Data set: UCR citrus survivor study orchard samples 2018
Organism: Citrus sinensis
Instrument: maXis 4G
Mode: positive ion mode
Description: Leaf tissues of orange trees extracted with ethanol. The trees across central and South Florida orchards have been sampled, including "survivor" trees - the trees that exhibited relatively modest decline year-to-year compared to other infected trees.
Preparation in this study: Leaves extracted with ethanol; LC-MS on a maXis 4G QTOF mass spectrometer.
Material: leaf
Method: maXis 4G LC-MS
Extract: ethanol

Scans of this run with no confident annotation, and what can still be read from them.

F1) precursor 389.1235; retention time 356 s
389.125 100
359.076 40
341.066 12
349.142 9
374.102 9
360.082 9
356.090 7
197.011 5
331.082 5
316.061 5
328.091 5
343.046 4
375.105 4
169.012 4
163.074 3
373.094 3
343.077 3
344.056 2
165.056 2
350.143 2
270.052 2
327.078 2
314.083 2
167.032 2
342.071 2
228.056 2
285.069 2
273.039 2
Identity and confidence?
[M+H]+ of C20H20O8; a weak lead is Artemetin, COc1ccc(-c2oc3cc(OC)c(OC)c(O)c3c(=O)c2OC)cc1OC or something close to it. A better scan would help confirm this. (p = 0.51).
Fragment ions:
389.125 C20H21O8+ precursor
359.076 C18H15O8+
356.090 C19H16O7+•
341.066 C18H13O7+
331.082 C17H15O7+
273.039 C14H9O6+
163.074 C10H11O2+
Candidates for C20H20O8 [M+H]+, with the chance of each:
5% Myricetin 3,7,3',4',5'-O-Methylether, COc1cc(O)c2c(=O)c(OC)c(-c3cc(OC)c(OC)c(OC)c3)oc2c1
5% Artemetin, COc1ccc(-c2oc3cc(OC)c(OC)c(O)c3c(=O)c2OC)cc1OC
90% other

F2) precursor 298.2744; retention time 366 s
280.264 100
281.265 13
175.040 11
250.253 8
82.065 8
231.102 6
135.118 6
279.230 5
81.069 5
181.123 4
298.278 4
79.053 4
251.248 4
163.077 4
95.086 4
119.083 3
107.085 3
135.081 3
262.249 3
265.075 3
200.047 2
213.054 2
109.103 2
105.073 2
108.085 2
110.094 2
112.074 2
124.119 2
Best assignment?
Composition C18H36NO2+; not identified further. A better scan would help confirm this. (p = 0.97).
Fragment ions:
280.264 C18H34NO+
250.253 C17H32N+
135.118 C10H15+
82.065 C5H8N+

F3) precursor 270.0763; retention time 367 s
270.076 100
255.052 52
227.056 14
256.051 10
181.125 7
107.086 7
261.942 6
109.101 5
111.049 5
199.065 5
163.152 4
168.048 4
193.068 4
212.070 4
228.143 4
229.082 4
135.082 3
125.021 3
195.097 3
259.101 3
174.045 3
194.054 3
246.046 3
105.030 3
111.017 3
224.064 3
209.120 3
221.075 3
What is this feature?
Ion formula probably C15H12NO4+.

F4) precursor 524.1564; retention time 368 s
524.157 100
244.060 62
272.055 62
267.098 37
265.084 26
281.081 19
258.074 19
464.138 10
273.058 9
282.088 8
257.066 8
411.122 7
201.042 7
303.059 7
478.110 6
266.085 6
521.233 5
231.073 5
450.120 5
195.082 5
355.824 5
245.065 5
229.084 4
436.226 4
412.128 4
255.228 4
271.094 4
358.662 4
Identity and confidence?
Formula: undetermined. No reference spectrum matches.

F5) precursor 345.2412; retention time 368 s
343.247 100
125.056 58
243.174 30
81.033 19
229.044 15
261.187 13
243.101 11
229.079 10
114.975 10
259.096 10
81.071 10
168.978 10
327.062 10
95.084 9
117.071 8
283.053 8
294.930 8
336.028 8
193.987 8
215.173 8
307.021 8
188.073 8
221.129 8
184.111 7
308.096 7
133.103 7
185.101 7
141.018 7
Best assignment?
Ion formula probably C20H34NaO3+. A better scan would help confirm this.

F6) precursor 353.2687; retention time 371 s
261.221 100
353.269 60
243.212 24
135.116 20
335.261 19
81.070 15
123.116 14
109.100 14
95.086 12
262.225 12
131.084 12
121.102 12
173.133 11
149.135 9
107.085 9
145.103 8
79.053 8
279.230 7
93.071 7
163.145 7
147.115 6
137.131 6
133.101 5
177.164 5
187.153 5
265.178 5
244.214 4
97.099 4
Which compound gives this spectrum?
Composition C21H37O4+; not identified further. A better scan would help confirm this. (p = 0.98).
Fragment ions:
353.269 C21H37O4+ precursor
261.221 C18H29O+
243.212 C18H27+
177.164 C13H21+
173.133 C13H17+
133.101 C10H13+
123.116 C9H15+
121.102 C9H13+
109.100 C8H13+
107.085 C8H11+
95.086 C7H11+
93.071 C7H9+
81.070 C6H9+

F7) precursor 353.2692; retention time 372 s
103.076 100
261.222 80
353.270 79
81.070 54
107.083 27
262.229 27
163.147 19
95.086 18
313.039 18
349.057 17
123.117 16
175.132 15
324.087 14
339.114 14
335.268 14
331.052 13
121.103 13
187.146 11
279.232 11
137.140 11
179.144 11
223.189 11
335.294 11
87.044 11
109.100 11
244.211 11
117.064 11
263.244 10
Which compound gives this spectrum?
Ion formula probably C21H37O4+. (p = 0.83).
Fragment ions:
353.270 C21H37O4+ precursor
279.232 C18H31O2+
262.229 C18H30O+•
261.222 C18H29O+
175.132 C9H19O3+
163.147 C12H19+
123.117 C9H15+
103.076 C5H11O2+
95.086 C7H11+
87.044 C4H7O2+
81.070 C6H9+

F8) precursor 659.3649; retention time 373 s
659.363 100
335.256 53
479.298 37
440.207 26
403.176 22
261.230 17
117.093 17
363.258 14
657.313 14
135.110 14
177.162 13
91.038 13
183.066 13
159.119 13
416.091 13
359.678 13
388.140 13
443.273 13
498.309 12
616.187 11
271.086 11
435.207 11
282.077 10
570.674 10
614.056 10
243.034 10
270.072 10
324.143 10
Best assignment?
Composition C33H55O13+; not identified further. A better scan would help confirm this.

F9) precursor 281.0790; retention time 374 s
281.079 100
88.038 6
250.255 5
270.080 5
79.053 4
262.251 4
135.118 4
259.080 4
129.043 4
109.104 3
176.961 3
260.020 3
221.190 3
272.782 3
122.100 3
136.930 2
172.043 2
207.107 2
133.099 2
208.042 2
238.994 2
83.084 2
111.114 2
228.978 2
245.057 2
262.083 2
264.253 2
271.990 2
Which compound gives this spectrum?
Ion formula probably C15H14NaO4+. A better scan would help confirm this.

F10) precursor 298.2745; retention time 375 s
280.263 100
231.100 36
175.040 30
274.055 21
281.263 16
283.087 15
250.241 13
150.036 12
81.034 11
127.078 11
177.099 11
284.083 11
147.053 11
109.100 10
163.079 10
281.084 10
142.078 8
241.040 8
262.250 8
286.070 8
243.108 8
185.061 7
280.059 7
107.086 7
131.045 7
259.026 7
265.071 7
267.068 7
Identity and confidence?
Composition C18H36NO2+; not identified further. Some main peaks are unassigned, so the spectrum may be mixed.

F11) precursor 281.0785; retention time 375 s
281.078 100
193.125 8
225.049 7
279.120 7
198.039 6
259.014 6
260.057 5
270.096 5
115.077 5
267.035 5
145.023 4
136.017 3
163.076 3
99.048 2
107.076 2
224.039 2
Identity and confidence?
Ion formula probably C15H14NaO4+. A better scan would help confirm this.

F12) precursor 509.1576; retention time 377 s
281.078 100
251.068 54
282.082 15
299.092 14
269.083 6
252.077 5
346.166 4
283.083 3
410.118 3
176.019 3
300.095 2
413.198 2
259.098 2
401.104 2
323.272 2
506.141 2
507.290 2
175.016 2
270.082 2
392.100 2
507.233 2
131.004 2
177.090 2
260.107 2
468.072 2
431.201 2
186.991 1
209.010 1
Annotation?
Likely formula C29H26O7 ([M+Na]+, ion C29H26NaO7+). A better scan would help confirm this. (p = 0.83).
Fragment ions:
299.092 C17H15O5+
281.078 C15H14NaO4+
251.068 C14H12NaO3+

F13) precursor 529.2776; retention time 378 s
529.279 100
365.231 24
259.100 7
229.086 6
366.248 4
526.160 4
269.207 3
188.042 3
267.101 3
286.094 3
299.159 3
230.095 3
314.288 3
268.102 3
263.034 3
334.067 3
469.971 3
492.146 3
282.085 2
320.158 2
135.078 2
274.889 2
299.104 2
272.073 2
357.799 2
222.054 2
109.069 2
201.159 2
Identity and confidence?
Ion formula probably C28H42NaO8+. A better scan would help confirm this.

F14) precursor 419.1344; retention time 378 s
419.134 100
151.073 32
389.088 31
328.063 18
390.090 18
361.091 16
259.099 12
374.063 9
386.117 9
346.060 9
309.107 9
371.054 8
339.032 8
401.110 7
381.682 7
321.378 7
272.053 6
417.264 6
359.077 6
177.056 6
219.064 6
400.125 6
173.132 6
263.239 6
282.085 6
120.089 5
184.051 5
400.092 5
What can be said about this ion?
Composition C21H23O9+; not identified further. A better scan would help confirm this.

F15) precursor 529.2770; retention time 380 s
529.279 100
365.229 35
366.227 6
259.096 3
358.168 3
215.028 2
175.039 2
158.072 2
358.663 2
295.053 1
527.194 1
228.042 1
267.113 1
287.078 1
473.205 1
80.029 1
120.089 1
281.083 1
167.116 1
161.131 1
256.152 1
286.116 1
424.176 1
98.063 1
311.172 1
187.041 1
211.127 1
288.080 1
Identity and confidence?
Ion formula probably C28H42NaO8+. A better scan would help confirm this. (p = 0.78).
Fragment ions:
529.279 C28H42NaO8+ precursor
365.229 C19H34NaO5+
259.096 C15H15O4+
175.039 C10H7O3+
Candidates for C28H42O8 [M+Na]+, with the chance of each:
14% C=C1CC2OC3C4C(CC(C)C(OC(=O)CCC)C24)C(C)COC3(C)C(OC(C)=O)CC1OC(C)=O
6% klyxumollin A, C=C1C(OC(C)=O)C(OC(C)=O)C(C(C)C)C2C1C1CC(C)C(=O)CCC(C)(OC(=O)CCC)C2O1
80% other

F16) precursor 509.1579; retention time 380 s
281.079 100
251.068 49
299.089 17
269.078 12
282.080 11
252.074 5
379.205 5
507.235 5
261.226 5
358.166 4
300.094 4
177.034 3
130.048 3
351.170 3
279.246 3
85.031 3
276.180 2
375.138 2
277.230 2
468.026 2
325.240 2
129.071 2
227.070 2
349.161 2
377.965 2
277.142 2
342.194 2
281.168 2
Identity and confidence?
Likely formula C29H26O7 ([M+Na]+, ion C29H26NaO7+). A better scan would help confirm this. (p = 0.83).
Fragment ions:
299.089 C15H16NaO5+
281.079 C15H14NaO4+
269.078 C14H14NaO4+
251.068 C14H12NaO3+

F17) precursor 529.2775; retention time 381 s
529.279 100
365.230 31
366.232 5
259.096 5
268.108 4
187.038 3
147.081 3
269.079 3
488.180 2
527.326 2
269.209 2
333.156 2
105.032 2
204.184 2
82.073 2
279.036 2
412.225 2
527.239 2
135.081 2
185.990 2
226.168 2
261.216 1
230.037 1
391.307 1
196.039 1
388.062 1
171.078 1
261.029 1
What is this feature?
Ion formula probably C28H42NaO8+. A better scan would help confirm this. (p = 0.73).
Fragment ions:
529.279 C28H42NaO8+ precursor
365.230 C19H34NaO5+
269.209 C14H30NaO3+
269.079 C14H14NaO4+
268.108 C17H16O3+•
259.096 C15H15O4+
187.038 C11H7O3+
171.078 C10H12NaO+
147.081 C10H11O+
135.081 C9H11O+
105.032 C5H6NaO+
Candidates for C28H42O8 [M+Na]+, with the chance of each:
12% C=C1CC2OC3C4C(CC(C)C(OC(=O)CCC)C24)C(C)COC3(C)C(OC(C)=O)CC1OC(C)=O
5% klyxumollin A, C=C1C(OC(C)=O)C(OC(C)=O)C(C(C)C)C2C1C1CC(C)C(=O)CCC(C)(OC(=O)CCC)C2O1
83% other

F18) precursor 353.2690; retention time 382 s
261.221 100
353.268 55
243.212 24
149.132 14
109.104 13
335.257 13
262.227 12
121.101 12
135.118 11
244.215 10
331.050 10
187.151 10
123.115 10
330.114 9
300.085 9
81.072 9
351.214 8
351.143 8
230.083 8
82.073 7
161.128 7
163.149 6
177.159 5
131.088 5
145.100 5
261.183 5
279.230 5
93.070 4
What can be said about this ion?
Tentatively the lipid MG 18:3 (C21H36O4, [M+H]+). (p = 0.69).
Fragment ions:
353.268 C21H37O4+ precursor
335.257 C21H35O3+
261.221 C18H29O+
163.149 C12H19+
149.132 C11H17+
135.118 C10H15+
121.101 C9H13+
93.070 C7H9+

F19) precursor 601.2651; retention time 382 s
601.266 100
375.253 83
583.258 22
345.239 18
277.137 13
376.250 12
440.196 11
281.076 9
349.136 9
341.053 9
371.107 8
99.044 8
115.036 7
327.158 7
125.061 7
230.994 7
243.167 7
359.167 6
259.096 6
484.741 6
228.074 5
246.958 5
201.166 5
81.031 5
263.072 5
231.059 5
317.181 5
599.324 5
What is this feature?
Ion formula probably C27H46NaO11S+. A better scan would help confirm this. (p = 0.80).
Fragment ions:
601.266 C27H46NaO11S+ precursor
375.253 C23H35O4+
359.167 C15H28NaO8+
345.239 C20H34NaO3+
341.053 C11H17O10S+
263.072 C12H16NaO3S+
259.096 C15H15O4+
230.994 C6H8NaO6S+
125.061 C7H9O2+
115.036 C3H8NaO3+
99.044 C5H7O2+
81.031 C3H6NaO+
